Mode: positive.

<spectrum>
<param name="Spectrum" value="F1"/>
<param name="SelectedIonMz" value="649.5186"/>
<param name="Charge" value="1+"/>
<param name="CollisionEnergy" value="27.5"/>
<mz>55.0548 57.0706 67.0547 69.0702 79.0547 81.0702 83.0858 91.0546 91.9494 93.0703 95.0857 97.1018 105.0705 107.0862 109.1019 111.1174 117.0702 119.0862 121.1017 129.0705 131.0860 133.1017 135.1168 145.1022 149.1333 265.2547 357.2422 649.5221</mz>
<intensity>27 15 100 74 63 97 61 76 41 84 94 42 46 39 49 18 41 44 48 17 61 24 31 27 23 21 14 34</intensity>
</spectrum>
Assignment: C43H69O4+; most likely C43H70O5 as [M+H-H2O]+. No structure assigned. Class: Glycerolipids. RT 500 s.
Fragment ions: 55.0548 C4H7+ | 57.0706 C4H9+ | 67.0547 C5H7+ | 69.0702 C5H9+ | 79.0547 C6H7+ | 81.0702 C6H9+ | 83.0858 C6H11+ | 91.0546 C7H7+ | 93.0703 C7H9+ | 95.0857 C7H11+ | 97.1018 C7H13+ | 105.0705 C8H9+ | 107.0862 C8H11+ | 109.1019 C8H13+ | 111.1174 C8H15+ | 117.0702 C9H9+ | 119.0862 C9H11+ | 121.1017 C9H13+ | 129.0705 C10H9+ | 131.0860 C10H11+ | 133.1017 C10H13+ | 135.1168 C10H15+ | 145.1022 C11H13+ | 149.1333 C11H17+ | 265.2547 C18H33O+ | 357.2422 C23H33O3+ | 649.5221 precursor

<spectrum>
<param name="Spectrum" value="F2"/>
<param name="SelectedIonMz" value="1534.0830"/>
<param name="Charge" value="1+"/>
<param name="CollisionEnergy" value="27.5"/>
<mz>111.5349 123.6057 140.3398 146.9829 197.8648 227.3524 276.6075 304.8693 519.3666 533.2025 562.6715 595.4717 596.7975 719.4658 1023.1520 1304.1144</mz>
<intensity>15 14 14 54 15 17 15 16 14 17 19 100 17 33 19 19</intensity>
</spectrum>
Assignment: Ion formula probably C84H156N2NaO16P2+. Another ion of the same compound would help confirm this. Some main peaks are unassigned, so the spectrum may be mixed. RT 495 s.

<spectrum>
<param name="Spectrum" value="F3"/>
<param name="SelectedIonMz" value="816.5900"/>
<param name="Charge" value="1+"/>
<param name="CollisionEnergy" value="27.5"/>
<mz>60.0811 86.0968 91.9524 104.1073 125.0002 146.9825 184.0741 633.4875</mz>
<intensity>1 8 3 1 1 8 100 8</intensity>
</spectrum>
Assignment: Ion formula probably C46H84NNaO7P+. RT 499 s.
Fragment ions: 86.0968 C5H12N+ | 146.9825 C2H5NaO4P+

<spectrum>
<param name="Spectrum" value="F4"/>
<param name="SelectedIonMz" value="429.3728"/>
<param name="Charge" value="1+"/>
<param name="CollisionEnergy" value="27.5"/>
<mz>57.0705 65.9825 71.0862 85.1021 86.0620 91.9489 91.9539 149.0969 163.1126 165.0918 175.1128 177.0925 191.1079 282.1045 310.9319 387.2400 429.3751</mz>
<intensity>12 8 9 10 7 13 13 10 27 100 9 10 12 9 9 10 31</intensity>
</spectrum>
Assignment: Ion formula probably C29H49O2+. RT 495 s.
Fragment ions: 57.0705 C4H9+ | 71.0862 C5H11+ | 85.1021 C6H13+ | 149.0969 C10H13O+ | 163.1126 C11H15O+ | 165.0918 C10H13O2+ | 175.1128 C12H15O+ | 177.0925 C11H13O2+ | 191.1079 C12H15O2+ | 429.3751 precursor

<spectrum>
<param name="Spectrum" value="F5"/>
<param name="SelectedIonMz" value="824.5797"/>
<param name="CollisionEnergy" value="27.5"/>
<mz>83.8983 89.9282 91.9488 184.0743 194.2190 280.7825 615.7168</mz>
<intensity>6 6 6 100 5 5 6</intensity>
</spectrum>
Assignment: C46H83NO9P+; most likely C46H82NO9P as [M+H]+. No structure assigned. RT 495 s.
Fragment ions: 184.0743 C5H15NO4P+

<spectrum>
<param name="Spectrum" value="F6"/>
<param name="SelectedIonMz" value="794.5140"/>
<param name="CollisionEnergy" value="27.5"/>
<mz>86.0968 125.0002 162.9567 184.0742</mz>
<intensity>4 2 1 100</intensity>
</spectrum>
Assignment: Probably PC 34:3, C42H78NO8P, as [M+K]+. Another ion of the same compound would help confirm this. The spectrum may be mixed. RT 500 s.
Fragment ions: 86.0968 C5H12N+

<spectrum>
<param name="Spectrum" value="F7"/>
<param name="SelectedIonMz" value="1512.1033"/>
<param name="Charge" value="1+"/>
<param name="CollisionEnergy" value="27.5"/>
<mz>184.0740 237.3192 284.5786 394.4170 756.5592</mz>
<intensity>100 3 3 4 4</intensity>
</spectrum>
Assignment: Probably PC 34:3, C42H78NO8P, as [2M+H]+. Another ion of the same compound would help confirm this. RT 500 s.
Fragment ions: 184.0740 C5H15NO4P+

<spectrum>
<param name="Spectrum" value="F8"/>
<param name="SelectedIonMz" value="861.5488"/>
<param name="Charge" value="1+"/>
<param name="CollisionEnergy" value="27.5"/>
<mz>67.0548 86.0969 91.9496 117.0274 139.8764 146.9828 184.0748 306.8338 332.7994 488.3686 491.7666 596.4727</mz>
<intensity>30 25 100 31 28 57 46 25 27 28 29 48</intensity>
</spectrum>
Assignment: Small ions: 86.0969 C5H12N+, 67.0548 C5H7+. Formula: undetermined. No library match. RT 497 s.

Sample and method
Mass spectrometer: Thermo Q Exactive Orbitrap
Study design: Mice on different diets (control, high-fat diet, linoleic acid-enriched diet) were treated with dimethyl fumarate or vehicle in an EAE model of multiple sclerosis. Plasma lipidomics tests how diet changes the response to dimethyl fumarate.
Run details: run type: pooled QC; material: Blood (plasma); chromatography: Reversed phase; Thermo Acclaim C30 (150 x 2.1mm,3um)
Study: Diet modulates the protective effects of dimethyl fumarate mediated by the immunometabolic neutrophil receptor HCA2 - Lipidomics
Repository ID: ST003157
